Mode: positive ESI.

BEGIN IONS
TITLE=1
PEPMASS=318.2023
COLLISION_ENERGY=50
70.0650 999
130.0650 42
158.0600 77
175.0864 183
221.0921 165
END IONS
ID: Tentative formulas, best first: C14H28N3O5+ (71% of fragment height). The first would be C14H27N3O5 as [M+H]+. Under C14H28N3O5+: assigned ions: 158.0600 C10H8NO+, 130.0650 C9H8N+, 70.0650 C4H8N+. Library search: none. The spectrum may be mixed. It comes off at 6.9 min.

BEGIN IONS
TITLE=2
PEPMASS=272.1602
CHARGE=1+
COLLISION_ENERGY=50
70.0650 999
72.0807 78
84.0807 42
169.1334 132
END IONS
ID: Likely Pro-Val-Gly, CC(C)C(NC(=O)C1CCCN1)C(=O)NCC(=O)O or a close isomer (C12H21N3O4, [M+H]+). It comes off at 7.0 min.
Assigned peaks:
  70.0650: C4H8N+
  72.0807: C4H10N+
  84.0807: C5H10N+ (C7H12N2O4 lost)
  169.1334: C9H17N2O+ (C3H5NO3 lost)
Structure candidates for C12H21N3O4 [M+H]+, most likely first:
  Pro-Val-Gly, CC(C)C(NC(=O)C1CCCN1)C(=O)NCC(=O)O 80%
  other 20%

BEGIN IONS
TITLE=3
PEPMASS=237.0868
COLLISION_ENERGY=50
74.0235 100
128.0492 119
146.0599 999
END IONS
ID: Tentatively 3-(3-hydroxy-2-oxo-2,3-dihydro-1H-indol-3-yl)-alanine, NC(CC1(O)C(=O)Nc2ccccc21)C(=O)O or a related isomer (C11H12N2O4, [M+H]+). It comes off at 7.0 min.
Assigned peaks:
  74.0235: C2H4NO2+ (C9H9NO2 lost)
  128.0492: C9H6N+ (C2H7NO4 lost)
  146.0599: C9H8NO+ (C2H5NO3 lost)
Structure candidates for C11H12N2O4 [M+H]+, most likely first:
  3-(3-hydroxy-2-oxo-2,3-dihydro-1H-indol-3-yl)-alanine, NC(CC1(O)C(=O)Nc2ccccc21)C(=O)O 40%
  other 60%

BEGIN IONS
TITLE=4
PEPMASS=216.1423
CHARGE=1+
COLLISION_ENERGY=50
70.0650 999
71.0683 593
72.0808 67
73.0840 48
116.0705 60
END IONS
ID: Likely H-Pro-Val-OH, CC(C)C(NC(=O)C1CCCN1)C(=O)O or a close isomer (C10H18N2O3, [M+H]+). Class: Carboxylic acids and derivatives. The selected precursor is its M+1 isotope peak. It comes off at 6.9 min.

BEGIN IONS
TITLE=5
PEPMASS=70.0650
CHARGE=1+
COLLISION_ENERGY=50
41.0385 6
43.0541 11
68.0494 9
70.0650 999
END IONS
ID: Composition C4H8N+; not identified further. It comes off at 7.0 min.
Assigned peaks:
  41.0385: C3H5+ (CH3N lost)
  43.0541: C3H7+ (HCN lost)
  70.0650: C4H8N+ precursor

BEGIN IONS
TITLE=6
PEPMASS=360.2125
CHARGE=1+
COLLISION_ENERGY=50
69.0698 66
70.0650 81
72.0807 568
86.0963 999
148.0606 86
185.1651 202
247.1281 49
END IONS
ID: Tentatively Ile-Val-Glu, CCC(C)C(N)C(=O)NC(C(=O)NC(CCC(=O)O)C(=O)O)C(C)C or a related isomer (C16H29N3O6, [M+H]+). It comes off at 6.9 min.
Assigned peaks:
  69.0698: C5H9+
  70.0650: C4H8N+
  72.0807: C4H10N+
  86.0963: C5H12N+
  148.0606: C5H10NO4+
  185.1651: C10H21N2O+ (C6H9NO5 lost)
  247.1281: C10H19N2O5+ (C6H11NO lost)
Structure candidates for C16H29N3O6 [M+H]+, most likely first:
  Ile-Val-Glu, CCC(C)C(N)C(=O)NC(C(=O)NC(CCC(=O)O)C(=O)O)C(C)C 42%
  Leu-Val-Glu, CC(C)CC(N)C(=O)NC(C(=O)NC(CCC(=O)O)C(=O)O)C(C)C 6%
  Val-Ile-Glu, CCC(C)C(NC(=O)C(N)C(C)C)C(=O)NC(CCC(=O)O)C(=O)O 4%
  other 48%

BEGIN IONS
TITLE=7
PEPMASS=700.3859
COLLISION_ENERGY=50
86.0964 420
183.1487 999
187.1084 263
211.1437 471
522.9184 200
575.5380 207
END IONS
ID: Tentative composition C31H54N7O11+. This scan alone may not settle the call. It comes off at 7.0 min.
Assigned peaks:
  86.0964: C5H12N+
  183.1487: C10H19N2O+
  187.1084: C8H15N2O3+
  211.1437: C11H19N2O2+

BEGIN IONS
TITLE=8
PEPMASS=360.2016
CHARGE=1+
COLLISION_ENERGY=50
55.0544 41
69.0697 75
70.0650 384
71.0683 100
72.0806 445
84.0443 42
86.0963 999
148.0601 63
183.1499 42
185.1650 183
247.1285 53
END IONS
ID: Tentative formulas, best first: C17H30NO7+ (68% of fragment height). Under C17H30NO7+: assigned ions: 69.0697 C5H9+, 55.0544 C4H7+. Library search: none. The spectrum may be mixed. It comes off at 7.0 min.

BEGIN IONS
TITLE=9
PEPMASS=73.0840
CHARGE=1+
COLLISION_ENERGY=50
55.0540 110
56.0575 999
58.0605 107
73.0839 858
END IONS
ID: Composition C4H10N+; not identified further. The selected precursor is its M+1 isotope peak. It comes off at 7.0 min.

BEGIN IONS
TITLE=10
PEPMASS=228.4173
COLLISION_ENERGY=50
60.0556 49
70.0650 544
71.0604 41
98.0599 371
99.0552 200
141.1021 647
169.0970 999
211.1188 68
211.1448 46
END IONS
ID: Formula: undetermined. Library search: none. The spectrum may be mixed. It comes off at 7.0 min.

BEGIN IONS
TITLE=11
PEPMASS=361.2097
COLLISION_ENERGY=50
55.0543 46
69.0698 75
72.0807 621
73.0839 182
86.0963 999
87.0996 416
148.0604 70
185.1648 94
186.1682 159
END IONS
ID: Fragments with one fitting formula: 148.0604 C5H10NO4+, 86.0963 C5H12N+, 72.0807 C4H10N+, 69.0698 C5H9+. Possible markers: 86.0963 (leucine or isoleucine immonium). Formula: undetermined. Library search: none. The spectrum may be mixed. It comes off at 6.9 min.

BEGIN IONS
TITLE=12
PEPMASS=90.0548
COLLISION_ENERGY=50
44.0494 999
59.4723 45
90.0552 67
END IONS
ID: Composition C3H8NO2+; not identified further. This scan alone may not settle the call. It comes off at 7.0 min.
Assigned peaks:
  44.0494: C2H6N+ (CH2O2 lost)
  90.0552: C3H8NO2+ precursor
Structure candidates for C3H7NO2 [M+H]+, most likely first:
  Alanine, CC(N)C(=O)O 10%
  beta-Alanine, NCCC(=O)O 4%
  Sarcosine, CNCC(=O)O 4%
  other 82%

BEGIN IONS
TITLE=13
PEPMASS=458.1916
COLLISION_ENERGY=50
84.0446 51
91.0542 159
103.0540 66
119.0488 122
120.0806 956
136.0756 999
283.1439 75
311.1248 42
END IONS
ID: Likely Phe-Tyr-Glu, NC(Cc1ccccc1)C(=O)NC(Cc1ccc(O)cc1)C(=O)NC(CCC(=O)O)C(=O)O or a close isomer (C23H27N3O7, [M+H]+). Class: Polypeptides. It comes off at 6.9 min.
Assigned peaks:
  84.0446: C4H6NO+
  91.0542: C7H7+
  103.0540: C8H7+
  119.0488: C8H7O+
  120.0806: C8H10N+
  136.0756: C8H10NO+
  283.1439: C17H19N2O2+ (C6H9NO5 lost)
Structure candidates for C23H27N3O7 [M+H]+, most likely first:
  Phe-Tyr-Glu, NC(Cc1ccccc1)C(=O)NC(Cc1ccc(O)cc1)C(=O)NC(CCC(=O)O)C(=O)O 72%
  other 28%

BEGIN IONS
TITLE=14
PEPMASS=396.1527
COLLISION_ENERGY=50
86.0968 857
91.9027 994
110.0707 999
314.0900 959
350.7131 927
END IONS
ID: Ion C16H27KN3O6+, likely [M+K]+ of C16H27N3O6; structure open. Another ion of the same compound would help confirm this. It comes off at 6.9 min.
Assigned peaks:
  86.0968: C5H12N+
  110.0707: C5H8N3+
  314.0900: C14H17KN3O3+ (C2H10O3 lost)

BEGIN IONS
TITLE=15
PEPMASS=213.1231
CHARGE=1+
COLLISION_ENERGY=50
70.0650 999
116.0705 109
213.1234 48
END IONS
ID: Tentatively Pro-Pro, O=C(O)C1CCCN1C(=O)C1CCCN1 or a related isomer (C10H16N2O3, [M+H]+). Class: Carboxylic acids and derivatives. It comes off at 7.0 min.
Assigned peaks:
  70.0650: C4H8N+ (C6H9NO3 lost)
  116.0705: C5H10NO2+ (C5H7NO lost)
  213.1234: C10H17N2O3+ precursor
Structure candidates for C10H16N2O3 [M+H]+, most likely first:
  Pro-Pro, O=C(O)C1CCCN1C(=O)C1CCCN1 60%
  other 40%

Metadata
Source: Escherichia coli
Instrument: Thermo Orbitrap Exploris 240
Material: culture supernatant
Dose: 4x MIC
Time: 4 h
Strain: clinical isolate
Study: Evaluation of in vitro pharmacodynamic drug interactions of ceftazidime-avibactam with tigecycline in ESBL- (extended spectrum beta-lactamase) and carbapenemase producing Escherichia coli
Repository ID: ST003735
